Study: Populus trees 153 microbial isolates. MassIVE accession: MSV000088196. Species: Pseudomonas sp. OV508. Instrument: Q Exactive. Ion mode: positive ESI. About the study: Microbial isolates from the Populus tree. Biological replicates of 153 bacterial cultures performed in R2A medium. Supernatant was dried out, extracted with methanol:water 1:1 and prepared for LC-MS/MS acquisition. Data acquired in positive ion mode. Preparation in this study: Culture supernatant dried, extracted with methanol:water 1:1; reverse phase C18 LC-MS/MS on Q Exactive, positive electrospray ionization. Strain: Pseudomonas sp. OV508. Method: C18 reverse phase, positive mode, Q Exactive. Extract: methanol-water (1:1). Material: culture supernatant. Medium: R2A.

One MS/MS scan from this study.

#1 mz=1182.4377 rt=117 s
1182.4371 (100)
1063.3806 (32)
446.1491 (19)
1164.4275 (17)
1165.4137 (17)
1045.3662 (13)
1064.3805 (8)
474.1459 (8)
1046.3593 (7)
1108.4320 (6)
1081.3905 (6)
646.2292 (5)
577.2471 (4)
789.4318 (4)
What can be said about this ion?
Losses from the precursor: NH3 to 1165.4137, H2O to 1164.4275.
